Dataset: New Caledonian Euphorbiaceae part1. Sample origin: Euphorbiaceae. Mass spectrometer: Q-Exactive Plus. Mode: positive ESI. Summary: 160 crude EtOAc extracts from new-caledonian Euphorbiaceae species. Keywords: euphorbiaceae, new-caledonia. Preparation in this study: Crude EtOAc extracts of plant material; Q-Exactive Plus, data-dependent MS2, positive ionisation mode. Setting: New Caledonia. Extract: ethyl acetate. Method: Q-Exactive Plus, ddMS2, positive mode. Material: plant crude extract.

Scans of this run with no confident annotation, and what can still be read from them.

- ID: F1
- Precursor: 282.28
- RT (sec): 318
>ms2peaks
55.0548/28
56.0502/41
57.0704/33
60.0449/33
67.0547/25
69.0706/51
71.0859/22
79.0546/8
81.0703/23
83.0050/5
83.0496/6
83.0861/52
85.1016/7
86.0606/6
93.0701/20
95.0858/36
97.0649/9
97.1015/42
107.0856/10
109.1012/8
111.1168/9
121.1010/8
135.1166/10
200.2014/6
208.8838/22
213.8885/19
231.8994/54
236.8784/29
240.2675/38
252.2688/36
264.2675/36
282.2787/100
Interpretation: By mass alone: 111.1168 C8H15+, 109.1012 C8H13+, 97.1015 C7H13+, 97.0649 C6H9O+, 95.0858 C7H11+, 86.0606 C4H8NO+, 85.1016 C6H13+, 83.0861 C6H11+, 83.0496 C5H7O+, 81.0703 C6H9+, 79.0546 C6H7+, 71.0859 C5H11+, 67.0547 C5H7+, 60.0449 C2H6NO+, 57.0704 C4H9+, 55.0548 C4H7+. Formula: undetermined. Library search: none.

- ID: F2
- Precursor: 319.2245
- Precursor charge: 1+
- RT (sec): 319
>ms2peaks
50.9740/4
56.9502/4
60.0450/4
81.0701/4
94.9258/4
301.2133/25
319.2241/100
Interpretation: By mass alone: 81.0701 C6H9+. Formula: undetermined. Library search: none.

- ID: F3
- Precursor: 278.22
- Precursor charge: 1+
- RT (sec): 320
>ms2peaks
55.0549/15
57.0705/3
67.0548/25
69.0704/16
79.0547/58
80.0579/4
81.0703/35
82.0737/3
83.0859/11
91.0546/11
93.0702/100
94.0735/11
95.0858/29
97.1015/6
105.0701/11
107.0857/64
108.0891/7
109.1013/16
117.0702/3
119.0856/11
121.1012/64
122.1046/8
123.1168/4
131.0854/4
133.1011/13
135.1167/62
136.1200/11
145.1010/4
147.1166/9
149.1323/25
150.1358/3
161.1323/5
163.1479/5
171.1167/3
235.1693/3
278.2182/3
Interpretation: The ion is C18H29O2+. Likely class: Fatty Acyls. The selected precursor is its M+1 isotope peak. (p = 0.91)

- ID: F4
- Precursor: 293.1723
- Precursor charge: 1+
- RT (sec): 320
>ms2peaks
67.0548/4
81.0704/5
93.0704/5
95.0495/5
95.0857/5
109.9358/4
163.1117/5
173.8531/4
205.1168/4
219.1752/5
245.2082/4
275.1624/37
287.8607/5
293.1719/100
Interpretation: By mass alone: 95.0857 C7H11+, 95.0495 C6H7O+, 93.0704 C7H9+, 81.0704 C6H9+, 67.0548 C5H7+. Formula: undetermined. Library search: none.

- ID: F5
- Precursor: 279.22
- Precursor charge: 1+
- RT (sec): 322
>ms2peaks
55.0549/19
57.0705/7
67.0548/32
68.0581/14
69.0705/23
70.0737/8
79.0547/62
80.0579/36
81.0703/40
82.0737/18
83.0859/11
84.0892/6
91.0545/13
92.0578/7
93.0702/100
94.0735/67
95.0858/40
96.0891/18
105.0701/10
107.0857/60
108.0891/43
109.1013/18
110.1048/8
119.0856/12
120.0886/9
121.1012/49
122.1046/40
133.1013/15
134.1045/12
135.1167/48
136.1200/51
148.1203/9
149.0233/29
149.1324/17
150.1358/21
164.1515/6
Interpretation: By mass alone: 79.0547 C6H7+, 69.0705 C5H9+, 67.0548 C5H7+, 57.0705 C4H9+, 55.0549 C4H7+. Formula: undetermined. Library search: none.

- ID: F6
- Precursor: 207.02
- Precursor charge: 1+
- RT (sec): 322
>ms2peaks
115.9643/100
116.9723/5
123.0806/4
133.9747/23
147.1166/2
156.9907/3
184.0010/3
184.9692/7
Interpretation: Likely inorganic or metal-containing ion. A better scan would help confirm this. (p = 0.78)

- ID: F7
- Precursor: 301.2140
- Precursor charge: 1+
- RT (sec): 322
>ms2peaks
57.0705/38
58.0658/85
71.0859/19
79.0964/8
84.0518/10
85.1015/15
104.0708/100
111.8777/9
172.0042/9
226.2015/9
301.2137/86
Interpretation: By mass alone: 104.0708 C4H10NO2+, 85.1015 C6H13+, 71.0859 C5H11+, 57.0705 C4H9+. Formula: undetermined. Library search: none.

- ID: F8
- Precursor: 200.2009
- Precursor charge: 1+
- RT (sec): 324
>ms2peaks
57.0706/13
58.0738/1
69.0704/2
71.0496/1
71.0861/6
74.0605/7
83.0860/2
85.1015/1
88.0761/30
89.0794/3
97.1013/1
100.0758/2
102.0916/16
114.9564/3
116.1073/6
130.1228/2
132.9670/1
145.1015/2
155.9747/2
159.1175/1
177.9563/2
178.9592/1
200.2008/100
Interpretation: By mass alone: 130.1228 C7H16NO+, 116.1073 C6H14NO+, 102.0916 C5H12NO+, 100.0758 C5H10NO+, 88.0761 C4H10NO+, 83.0860 C6H11+, 74.0605 C3H8NO+, 71.0861 C5H11+, 69.0704 C5H9+. Formula: undetermined. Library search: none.
